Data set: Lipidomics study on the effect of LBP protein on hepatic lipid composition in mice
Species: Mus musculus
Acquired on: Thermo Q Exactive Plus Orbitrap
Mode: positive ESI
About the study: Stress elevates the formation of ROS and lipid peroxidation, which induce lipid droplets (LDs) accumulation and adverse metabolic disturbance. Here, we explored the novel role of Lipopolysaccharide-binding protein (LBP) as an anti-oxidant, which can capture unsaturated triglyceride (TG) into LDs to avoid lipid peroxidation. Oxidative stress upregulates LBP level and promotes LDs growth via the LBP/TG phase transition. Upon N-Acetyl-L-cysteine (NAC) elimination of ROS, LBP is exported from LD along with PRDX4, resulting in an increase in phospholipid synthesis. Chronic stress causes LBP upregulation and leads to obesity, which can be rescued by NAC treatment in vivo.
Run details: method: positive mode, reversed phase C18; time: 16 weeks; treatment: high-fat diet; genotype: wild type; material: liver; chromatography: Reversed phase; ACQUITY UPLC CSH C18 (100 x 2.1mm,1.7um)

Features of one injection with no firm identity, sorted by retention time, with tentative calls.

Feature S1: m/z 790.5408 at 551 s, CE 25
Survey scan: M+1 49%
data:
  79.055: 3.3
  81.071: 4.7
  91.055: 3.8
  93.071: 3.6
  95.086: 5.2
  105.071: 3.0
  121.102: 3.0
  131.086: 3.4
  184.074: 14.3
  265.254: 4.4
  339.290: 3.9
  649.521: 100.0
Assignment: The ion is C45H77NO8P+.

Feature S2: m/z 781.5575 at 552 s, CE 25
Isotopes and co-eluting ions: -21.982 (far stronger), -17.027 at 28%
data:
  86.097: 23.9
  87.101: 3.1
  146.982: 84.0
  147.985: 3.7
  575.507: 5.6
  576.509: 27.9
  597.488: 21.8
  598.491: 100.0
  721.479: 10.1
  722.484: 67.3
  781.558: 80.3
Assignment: Probably PC 36:5, C44H78NO8P, as [M+H]+. What was isolated is the M+1 isotope of that ion.

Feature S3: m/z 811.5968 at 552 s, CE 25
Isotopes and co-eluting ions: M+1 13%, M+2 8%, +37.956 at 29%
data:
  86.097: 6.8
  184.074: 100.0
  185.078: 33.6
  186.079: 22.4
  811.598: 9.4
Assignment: Tentative composition C45H84N2O8P+. Another ion of the same compound would help confirm this.
Peak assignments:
- 86.097 C5H12N+
- 184.074 C5H15NO4P+
- 811.598 C45H84N2O8P+ precursor

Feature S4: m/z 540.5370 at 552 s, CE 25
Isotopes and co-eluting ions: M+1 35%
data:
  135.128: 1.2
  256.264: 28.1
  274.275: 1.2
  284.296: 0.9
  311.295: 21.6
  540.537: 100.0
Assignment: The ion is C34H70NO3+.

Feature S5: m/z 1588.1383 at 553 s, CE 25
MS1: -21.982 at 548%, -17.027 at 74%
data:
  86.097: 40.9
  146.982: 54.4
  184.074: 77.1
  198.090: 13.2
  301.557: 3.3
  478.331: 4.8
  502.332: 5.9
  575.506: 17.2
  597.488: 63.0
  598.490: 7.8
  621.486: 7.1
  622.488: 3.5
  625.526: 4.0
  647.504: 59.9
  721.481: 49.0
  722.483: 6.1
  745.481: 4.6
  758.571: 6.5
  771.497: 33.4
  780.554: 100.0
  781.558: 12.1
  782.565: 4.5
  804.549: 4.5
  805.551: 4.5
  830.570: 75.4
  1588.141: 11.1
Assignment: Tentative composition C90H161N2O16P2+. Another ion of the same compound would help confirm this. Much of the strong signal is not assigned to this ion.

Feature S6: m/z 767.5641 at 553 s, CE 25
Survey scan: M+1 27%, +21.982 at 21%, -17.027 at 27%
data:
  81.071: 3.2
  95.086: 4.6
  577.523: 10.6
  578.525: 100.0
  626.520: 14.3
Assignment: Tentative composition C40H81NO10P+.

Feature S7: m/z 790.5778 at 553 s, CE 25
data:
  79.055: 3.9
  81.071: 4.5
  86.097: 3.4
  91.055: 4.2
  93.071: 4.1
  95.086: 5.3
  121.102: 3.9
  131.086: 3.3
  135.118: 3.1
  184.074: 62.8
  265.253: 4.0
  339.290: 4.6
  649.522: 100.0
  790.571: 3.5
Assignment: Tentatively the lipid PC O-36:4 (C44H82NO7P, [M+Na]+). Another ion of the same compound would help confirm this. The spectrum may be mixed.
Peak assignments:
- 81.071 C6H9+
- 91.055 C7H7+
- 93.071 C7H9+
- 95.086 C7H11+
- 265.253 C16H34NaO+
- 339.290 C19H40NaO3+
- 790.571 C44H82NNaO7P+ precursor

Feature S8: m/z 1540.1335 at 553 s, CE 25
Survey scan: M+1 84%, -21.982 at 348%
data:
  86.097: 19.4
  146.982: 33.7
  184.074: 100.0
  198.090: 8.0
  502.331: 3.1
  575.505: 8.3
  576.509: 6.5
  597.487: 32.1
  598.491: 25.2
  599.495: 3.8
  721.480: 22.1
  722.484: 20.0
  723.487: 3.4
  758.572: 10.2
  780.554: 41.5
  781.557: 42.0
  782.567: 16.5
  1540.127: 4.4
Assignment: Tentative composition C86H161N2O16P2+. Another ion of the same compound would help confirm this. Much of the strong signal is not assigned to this ion.

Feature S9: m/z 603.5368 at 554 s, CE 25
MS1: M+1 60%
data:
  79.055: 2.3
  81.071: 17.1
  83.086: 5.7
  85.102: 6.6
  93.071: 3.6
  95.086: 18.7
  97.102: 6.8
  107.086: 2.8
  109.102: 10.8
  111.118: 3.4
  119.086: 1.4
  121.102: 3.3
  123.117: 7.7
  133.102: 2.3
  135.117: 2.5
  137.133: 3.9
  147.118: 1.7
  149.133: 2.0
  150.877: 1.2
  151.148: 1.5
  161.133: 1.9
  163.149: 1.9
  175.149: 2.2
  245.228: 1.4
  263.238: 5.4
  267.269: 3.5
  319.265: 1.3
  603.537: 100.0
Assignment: Likely formula C39H72O5 ([M+H-H2O]+, ion C39H71O4+). Likely class: Glycerolipids.
Peak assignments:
- 79.055 C6H7+
- 81.071 C6H9+
- 83.086 C6H11+
- 85.102 C6H13+
- 93.071 C7H9+
- 95.086 C7H11+
- 97.102 C7H13+
- 107.086 C8H11+
- 109.102 C8H13+
- 111.118 C8H15+
- 119.086 C9H11+
- 121.102 C9H13+
- 123.117 C9H15+
- 133.102 C10H13+
- 135.117 C10H15+
- 137.133 C10H17+
- 147.118 C11H15+
- 151.148 C11H19+
- 161.133 C12H17+
- 163.149 C12H19+
- 175.149 C13H19+
- 245.228 C18H29+
- 263.238 C18H31O+
- 319.265 C21H35O2+
- 603.537 C39H71O4+ precursor

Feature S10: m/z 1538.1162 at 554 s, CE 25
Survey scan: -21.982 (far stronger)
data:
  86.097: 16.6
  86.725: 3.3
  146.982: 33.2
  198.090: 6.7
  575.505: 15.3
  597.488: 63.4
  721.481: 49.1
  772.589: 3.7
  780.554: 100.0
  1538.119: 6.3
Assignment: The ion is C84H160N2NaO16P2+. Another ion of the same compound would help confirm this. Much of the strong signal is not assigned to this ion.

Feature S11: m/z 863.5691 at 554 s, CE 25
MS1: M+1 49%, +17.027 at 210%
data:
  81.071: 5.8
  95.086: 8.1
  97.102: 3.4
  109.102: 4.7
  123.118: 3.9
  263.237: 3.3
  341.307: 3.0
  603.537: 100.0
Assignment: Tentatively the lipid PI 36:2 (C45H83O13P, [M+H]+).
Peak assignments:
- 81.071 C6H9+
- 95.086 C7H11+
- 109.102 C8H13+
- 603.537 C39H71O4+

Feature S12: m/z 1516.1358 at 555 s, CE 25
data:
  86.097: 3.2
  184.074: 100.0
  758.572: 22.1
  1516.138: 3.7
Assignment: Lipid PC 34:2 (C42H80NO8P, [2M+H]+); chains and positions are not fixed. Another ion of the same compound would help confirm this.
Peak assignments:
- 184.074 C5H15NO4P+
- 1516.138 C84H161N2O16P2+ precursor

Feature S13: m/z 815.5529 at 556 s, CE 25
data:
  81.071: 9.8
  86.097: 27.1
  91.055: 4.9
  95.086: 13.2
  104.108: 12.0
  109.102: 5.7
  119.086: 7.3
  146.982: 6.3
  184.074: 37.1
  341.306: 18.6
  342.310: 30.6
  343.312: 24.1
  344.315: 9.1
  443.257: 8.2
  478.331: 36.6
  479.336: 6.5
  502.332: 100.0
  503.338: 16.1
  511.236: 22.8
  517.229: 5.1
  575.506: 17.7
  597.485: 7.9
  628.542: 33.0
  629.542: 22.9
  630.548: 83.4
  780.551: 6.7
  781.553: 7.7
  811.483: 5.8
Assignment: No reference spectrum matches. Formula: undetermined. Small ions: 119.086 C9H11+, 109.102 C8H13+, 104.108 C5H14NO+, 95.086 C7H11+, 86.097 C5H12N+, 81.071 C6H9+.

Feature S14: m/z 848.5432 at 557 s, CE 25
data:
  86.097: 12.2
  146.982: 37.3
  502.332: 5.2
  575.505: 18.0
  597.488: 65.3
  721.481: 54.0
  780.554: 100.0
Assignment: Tentative composition C45H80NNaO10P+. Another ion of the same compound would help confirm this.

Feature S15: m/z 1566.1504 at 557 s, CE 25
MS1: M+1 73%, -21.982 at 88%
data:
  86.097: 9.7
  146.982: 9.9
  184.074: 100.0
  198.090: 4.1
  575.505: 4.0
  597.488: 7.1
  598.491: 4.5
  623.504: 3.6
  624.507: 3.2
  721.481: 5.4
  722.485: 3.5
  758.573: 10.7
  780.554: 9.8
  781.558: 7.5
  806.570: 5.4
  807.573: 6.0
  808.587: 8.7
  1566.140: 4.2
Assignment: Tentative composition C86H164N2NaO16P2+.
Peak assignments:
- 86.097 C5H12N+
- 146.982 C2H5NaO4P+
- 1566.140 C86H164N2NaO16P2+ precursor

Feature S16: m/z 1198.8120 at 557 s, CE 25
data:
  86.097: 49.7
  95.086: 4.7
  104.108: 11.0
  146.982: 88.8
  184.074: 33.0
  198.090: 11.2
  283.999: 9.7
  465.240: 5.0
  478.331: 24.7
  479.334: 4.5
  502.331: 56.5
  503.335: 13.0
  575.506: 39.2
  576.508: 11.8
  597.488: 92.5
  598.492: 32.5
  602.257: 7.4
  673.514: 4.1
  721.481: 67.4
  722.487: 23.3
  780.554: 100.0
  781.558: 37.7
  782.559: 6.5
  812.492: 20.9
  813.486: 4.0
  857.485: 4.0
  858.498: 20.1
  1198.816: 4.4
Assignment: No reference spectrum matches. Formula: undetermined. Small ions: 104.108 C5H14NO+, 86.097 C5H12N+.

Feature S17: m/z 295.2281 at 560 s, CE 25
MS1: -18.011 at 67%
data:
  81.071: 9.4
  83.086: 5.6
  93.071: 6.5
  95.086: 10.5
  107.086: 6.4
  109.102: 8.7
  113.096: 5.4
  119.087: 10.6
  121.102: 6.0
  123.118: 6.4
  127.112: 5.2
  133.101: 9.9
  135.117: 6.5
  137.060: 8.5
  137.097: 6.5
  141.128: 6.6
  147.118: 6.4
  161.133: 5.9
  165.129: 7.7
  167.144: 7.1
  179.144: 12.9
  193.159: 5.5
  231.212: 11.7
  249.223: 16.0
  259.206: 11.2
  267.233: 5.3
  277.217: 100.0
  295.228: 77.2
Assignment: Likely formula C18H30O3 ([M+H]+, ion C18H31O3+).

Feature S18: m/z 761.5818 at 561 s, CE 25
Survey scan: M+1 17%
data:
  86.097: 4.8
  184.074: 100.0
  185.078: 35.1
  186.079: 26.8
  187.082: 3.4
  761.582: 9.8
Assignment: Tentative composition C41H82N2O8P+. Another ion of the same compound would help confirm this.
Peak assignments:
- 86.097 C5H12N+
- 184.074 C5H15NO4P+
- 761.582 C41H82N2O8P+ precursor

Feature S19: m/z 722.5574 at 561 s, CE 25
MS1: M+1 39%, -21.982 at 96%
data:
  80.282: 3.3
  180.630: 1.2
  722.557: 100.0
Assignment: The ion is C40H77NNaO8+. Another ion of the same compound would help confirm this.
